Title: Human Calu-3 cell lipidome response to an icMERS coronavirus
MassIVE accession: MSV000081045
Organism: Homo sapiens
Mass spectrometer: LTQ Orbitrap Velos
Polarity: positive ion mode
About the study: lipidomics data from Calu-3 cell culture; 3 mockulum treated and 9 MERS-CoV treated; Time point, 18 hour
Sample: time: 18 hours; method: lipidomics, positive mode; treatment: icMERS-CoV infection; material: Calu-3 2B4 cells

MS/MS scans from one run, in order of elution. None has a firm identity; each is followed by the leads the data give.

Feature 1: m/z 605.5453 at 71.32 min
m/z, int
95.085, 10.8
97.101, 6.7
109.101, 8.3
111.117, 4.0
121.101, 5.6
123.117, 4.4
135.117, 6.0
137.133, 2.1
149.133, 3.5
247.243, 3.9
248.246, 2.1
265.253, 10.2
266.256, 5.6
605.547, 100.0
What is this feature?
Low-mass fragments fit 149.133 C11H17+, 137.133 C10H17+, 135.117 C10H15+, 123.117 C9H15+, 121.101 C9H13+, 111.117 C8H15+, 109.101 C8H13+, 97.101 C7H13+, 95.085 C7H11+. No formula scored well. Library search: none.

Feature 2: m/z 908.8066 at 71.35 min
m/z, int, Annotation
563.611, 100.0, C39H79O+
603.623, 5.5, 
604.707, 4.1, 
609.572, 13.5, 
623.608, 6.4, 
625.590, 74.9, C43H77O2+
626.601, 32.8, C43H78O2+•
627.705, 6.2, 
649.606, 4.7, 
651.613, 29.8, 
891.852, 44.5, 
Annotation?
Ion formula probably C59H106NO5+.

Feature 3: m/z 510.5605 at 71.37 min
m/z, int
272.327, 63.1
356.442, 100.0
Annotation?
Composition C34H72NO+; not identified further. This scan alone may not settle the call. Some main peaks are unassigned, so the spectrum may be mixed.

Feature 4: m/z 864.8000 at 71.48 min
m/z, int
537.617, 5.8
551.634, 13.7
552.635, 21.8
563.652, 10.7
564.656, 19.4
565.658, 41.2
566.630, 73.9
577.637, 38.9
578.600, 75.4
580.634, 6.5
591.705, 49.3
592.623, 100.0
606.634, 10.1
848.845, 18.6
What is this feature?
Ion formula probably C54H106NO6+.

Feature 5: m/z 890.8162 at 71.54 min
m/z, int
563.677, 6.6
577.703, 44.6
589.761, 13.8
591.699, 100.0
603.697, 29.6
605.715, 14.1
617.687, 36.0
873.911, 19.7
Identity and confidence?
Ion formula probably C56H108NO6+.

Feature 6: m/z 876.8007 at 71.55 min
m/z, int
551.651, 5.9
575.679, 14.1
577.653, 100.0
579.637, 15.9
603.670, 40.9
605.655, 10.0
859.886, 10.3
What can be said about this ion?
Composition C55H106NO6+; not identified further. Class: Glycerolipids. This scan alone may not settle the call. (p = 0.96)

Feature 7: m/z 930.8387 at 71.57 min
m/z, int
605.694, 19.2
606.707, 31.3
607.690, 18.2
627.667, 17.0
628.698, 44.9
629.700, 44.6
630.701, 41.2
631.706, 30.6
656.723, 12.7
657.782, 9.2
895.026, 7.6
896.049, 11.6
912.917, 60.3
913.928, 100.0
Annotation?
Composition C59H110NO6+; not identified further. What was isolated is the M+2 isotope of that ion.

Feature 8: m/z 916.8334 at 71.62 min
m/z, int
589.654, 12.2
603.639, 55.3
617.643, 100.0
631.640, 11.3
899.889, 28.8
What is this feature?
Ion formula probably C58H110NO6+. This scan alone may not settle the call.

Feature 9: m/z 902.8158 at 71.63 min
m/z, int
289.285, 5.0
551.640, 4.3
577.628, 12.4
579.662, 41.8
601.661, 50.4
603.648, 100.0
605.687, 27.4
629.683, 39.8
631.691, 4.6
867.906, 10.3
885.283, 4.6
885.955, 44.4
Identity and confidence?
Composition C57H108NO6+; not identified further.

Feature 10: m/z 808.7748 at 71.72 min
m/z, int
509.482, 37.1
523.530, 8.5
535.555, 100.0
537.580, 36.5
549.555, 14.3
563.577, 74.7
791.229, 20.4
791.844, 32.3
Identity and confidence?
Ion formula probably C51H102NO5+.

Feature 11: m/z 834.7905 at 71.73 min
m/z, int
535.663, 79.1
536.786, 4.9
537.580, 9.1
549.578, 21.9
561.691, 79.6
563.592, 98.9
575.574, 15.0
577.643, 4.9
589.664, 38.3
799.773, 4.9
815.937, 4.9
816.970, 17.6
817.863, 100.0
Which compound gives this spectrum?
Ion formula probably C53H104NO5+.

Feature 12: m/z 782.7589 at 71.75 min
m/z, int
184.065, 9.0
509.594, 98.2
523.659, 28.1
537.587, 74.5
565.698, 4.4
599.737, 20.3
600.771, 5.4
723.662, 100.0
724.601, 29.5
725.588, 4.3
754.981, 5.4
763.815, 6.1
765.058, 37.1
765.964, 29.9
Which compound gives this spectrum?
Ion formula probably C49H100NO5+.

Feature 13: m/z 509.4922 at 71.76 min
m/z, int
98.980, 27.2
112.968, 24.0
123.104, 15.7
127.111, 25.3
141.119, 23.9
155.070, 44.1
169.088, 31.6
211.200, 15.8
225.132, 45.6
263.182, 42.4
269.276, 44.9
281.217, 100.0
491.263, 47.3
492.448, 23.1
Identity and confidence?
Ion formula probably C33H65O3+. This scan alone may not settle the call. Some main peaks are unassigned, so the spectrum may be mixed.

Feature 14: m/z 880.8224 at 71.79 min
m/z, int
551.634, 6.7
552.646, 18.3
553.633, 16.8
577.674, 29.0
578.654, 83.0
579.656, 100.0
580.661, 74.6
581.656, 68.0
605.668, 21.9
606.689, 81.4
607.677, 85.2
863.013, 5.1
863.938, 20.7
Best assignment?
Ion formula probably C55H108NO6+. What was isolated is the M+2 isotope of that ion.

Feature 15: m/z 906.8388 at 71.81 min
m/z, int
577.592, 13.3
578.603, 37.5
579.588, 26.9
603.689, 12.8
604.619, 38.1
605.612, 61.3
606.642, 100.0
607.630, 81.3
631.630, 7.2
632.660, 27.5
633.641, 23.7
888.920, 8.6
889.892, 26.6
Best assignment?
Ion formula probably C57H110NO6+. What was isolated is the M+2 isotope of that ion.
